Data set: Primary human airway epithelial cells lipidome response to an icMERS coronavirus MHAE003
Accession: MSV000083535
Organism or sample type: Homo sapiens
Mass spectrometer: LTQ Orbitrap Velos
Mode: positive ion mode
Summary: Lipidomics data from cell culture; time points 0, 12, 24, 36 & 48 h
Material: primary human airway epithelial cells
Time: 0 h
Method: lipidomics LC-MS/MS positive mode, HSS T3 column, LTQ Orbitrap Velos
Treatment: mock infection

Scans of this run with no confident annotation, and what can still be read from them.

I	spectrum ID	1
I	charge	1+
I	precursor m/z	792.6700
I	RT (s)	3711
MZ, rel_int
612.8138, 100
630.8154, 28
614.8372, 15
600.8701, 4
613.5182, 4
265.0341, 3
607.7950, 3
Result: Composition C48H90NO7+; not identified further. A better scan would help confirm this. Much of the strong signal is not assigned to this ion.

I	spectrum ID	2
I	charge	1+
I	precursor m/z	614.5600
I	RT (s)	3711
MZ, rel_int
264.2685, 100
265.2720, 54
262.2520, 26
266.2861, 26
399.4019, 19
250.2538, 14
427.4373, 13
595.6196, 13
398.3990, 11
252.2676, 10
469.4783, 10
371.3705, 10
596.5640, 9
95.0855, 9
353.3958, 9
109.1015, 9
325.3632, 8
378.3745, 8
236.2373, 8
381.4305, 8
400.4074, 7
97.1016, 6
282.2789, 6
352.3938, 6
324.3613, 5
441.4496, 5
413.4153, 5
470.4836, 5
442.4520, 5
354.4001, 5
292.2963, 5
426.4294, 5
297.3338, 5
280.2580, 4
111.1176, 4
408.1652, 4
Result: Fragments with one fitting formula: 109.1015 C8H13+, 97.1016 C7H13+, 95.0855 C7H11+.

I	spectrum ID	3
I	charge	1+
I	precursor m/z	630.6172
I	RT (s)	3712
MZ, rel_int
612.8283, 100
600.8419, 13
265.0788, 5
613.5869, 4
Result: Composition C42H80NO2+; not identified further. A better scan would help confirm this. Much of the strong signal is not assigned to this ion.

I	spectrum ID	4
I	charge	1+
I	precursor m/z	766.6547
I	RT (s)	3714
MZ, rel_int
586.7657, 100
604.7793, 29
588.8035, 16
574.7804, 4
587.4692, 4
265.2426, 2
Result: Composition C46H88NO7+; not identified further. A better scan would help confirm this. Much of the strong signal is not assigned to this ion.

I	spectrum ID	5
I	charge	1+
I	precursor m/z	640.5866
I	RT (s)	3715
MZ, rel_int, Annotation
292.2995, 100, C20H38N+
284.2937, 42, C18H38NO+
264.2685, 35, C18H34N+
266.2838, 34, C18H36N+
622.6057, 30, 
283.2633, 26, C18H35O2+
311.2929, 14, C20H39O2+
412.4157, 14, C26H54NO2+
312.2971, 14, 
95.0854, 12, C7H11+
296.3310, 11, C20H42N+
204.1016, 9, 
352.3939, 8, C24H50N+
604.5964, 8, 
621.6276, 8, 
97.1014, 7, C7H13+
109.1014, 7, C8H13+
356.3797, 6, 
254.2825, 5, 
496.5109, 5, C32H66NO2+
454.4613, 4, C29H60NO2+
285.2979, 4, 
326.3075, 4, 
482.4902, 4, C31H64NO2+
524.5340, 4, 
538.5573, 4, 
510.5286, 4, 
383.3683, 3, 
468.4738, 3, 
300.3257, 3, 
273.1605, 3, 
415.7836, 3, 
176.2138, 3, 
106.9144, 3, 
126.0330, 3, 
170.1788, 3, 
Result: A weak lead: Cer 39:1;O4, C39H77NO5, [M+H]+. (p = 0.66)

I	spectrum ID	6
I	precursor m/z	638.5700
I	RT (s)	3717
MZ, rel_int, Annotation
311.2942, 100, C20H39O2+
283.2629, 91, C18H35O2+
620.6472, 87, 
620.5780, 67, 
284.2952, 39, C18H38NO+
300.2895, 21, C18H38NO2+
301.2927, 19, 
602.5753, 14, 
619.6820, 13, 
282.2791, 13, C18H36NO+
266.2827, 12, C18H36N+
264.2678, 12, C18H34N+
95.0856, 10, C7H11+
354.3748, 8, C23H48NO+
302.3041, 7, C18H40NO2+
352.3947, 7, C24H50N+
266.2549, 7, 
109.1009, 7, C8H13+
296.3312, 7, C20H42N+
267.2718, 6, 
323.3329, 6, C22H43O+
265.2638, 6, 
339.2877, 6, C21H39O3+
97.1011, 5, C7H13+
324.3641, 5, C22H46N+
280.2687, 5, 
164.1744, 4, 
235.9722, 4, 
408.1441, 4, 
275.1236, 4, 
130.1184, 4, 
165.8833, 4, 
242.0775, 3, 
Result: Ion formula probably C39H76NO5+. (p = 0.81)

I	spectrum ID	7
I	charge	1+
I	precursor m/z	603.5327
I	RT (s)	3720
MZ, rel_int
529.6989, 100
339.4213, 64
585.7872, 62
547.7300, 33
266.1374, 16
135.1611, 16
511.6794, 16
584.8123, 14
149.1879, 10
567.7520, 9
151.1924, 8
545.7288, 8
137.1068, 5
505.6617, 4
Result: Composition C39H71O4+; not identified further. A better scan would help confirm this.

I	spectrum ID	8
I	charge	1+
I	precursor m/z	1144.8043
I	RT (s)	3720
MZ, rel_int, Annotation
264.2686, 100, C18H34N+
292.2999, 94, C20H38N+
282.2792, 14, C18H36NO+
658.6497, 14, C44H84NO2+
310.3104, 13, C20H40NO+
280.2997, 12, C19H38N+
642.6547, 12, C44H84NO+
252.2684, 12, C17H34N+
640.6386, 9, C44H82NO+
628.6385, 4, 
97.0285, 4, 
145.0496, 3, 
127.0389, 3, 
Result: Ion formula probably C62H114NO17+. (p = 0.76)
